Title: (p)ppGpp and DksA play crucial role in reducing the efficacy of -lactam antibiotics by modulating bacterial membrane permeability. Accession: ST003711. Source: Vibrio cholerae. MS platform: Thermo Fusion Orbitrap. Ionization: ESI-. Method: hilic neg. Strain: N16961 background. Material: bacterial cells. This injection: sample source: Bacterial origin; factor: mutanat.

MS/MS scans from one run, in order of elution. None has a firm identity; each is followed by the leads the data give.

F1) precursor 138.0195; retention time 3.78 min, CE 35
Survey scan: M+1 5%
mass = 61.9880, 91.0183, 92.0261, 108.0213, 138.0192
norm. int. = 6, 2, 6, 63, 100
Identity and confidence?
Composition C6H4NO3-; not identified further.

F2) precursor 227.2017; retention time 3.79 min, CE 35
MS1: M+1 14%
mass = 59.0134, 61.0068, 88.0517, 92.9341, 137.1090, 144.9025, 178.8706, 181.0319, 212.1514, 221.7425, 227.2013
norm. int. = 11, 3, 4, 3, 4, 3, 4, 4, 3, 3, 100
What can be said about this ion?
Ion C14H27O2-, likely [M-H]- of C14H28O2; structure open.

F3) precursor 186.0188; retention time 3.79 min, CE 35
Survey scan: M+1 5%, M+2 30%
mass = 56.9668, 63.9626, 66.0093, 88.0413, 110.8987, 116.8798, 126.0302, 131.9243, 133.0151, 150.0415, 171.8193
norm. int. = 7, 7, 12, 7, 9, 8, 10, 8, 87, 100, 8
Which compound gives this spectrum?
[M+Cl]- of C5H5N5O, probably guanine, Nc1nc(O)c2[nH]cnc2n1.
Possible structures for C5H5N5O [M+Cl]- (probability): guanine, Nc1nc(O)c2[nH]cnc2n1: 84%; other: 16%
Peak formulas, by exact mass: 150.0415 C5H4N5O- (loss of HCl)

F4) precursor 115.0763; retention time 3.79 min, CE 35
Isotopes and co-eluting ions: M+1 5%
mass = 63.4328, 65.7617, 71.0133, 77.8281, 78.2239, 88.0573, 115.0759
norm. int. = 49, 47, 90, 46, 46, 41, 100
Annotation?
Composition C6H11O2-; not identified further. This scan alone may not settle the call. Some main peaks are unassigned, so the spectrum may be mixed.

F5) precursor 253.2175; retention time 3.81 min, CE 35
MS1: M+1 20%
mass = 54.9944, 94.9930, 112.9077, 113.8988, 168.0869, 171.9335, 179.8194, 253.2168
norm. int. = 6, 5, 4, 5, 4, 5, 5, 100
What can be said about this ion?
Tentative composition C16H29O2-.

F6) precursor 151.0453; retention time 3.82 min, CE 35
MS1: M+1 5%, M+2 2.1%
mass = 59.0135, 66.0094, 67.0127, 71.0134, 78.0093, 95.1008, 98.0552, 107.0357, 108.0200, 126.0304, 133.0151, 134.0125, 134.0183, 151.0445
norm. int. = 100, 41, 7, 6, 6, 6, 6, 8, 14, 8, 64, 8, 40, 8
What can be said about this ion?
Composition C5H4N5O-; not identified further. The selected precursor is its M+1 isotope peak.

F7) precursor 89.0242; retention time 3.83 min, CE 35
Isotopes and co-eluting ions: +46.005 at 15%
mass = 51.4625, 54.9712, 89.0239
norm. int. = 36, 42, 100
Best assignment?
Tentative composition C3H5O3-. Possibly formed in the source.

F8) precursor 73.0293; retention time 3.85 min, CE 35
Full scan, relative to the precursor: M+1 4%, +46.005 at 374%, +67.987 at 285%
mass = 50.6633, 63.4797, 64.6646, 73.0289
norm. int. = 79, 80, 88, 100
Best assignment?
Composition C3H5O2-; not identified further. Possibly formed in the source. Some main peaks are unassigned, so the spectrum may be mixed.

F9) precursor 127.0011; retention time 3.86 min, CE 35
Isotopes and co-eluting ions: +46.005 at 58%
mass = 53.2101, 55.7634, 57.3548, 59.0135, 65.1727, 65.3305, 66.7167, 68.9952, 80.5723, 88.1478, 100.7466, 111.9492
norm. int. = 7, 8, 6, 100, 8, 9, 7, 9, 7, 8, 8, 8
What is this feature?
Tentative composition C3H2F3O2-. This scan alone may not settle the call. Some main peaks are unassigned, so the spectrum may be mixed.

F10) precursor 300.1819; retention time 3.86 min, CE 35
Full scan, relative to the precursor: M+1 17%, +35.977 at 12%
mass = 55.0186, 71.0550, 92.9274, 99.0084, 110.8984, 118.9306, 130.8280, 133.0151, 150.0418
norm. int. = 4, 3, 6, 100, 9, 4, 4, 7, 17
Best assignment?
Tentative composition C15H26NO5-. This scan alone may not settle the call.
Peak formulas, by exact mass: 99.0084 C4H3O3-

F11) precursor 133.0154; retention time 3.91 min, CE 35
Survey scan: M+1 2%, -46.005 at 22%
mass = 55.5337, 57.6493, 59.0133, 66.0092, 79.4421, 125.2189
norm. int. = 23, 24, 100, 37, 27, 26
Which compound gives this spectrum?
Tentative composition C5HN4O-. This scan alone may not settle the call.

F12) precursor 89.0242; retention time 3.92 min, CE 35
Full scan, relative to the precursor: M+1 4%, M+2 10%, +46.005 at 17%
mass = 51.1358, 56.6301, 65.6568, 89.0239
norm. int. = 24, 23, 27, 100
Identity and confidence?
Tentative composition C3H5O3-. Possibly formed in the source.

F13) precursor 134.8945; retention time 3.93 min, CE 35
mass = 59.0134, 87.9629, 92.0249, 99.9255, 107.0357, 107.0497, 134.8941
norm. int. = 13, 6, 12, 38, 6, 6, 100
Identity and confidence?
No confident formula. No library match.

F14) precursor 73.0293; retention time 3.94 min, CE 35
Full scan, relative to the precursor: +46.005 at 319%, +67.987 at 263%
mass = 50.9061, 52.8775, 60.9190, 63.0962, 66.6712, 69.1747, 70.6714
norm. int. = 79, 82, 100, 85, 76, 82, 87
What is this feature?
Tentative composition C3H5O2-. Possibly formed in the source. Some main peaks are unassigned, so the spectrum may be mixed.

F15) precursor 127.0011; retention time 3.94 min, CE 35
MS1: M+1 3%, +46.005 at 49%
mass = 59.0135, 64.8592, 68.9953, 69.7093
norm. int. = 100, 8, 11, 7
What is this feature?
Tentative composition C3H2F3O2-. This scan alone may not settle the call. Some main peaks are unassigned, so the spectrum may be mixed.
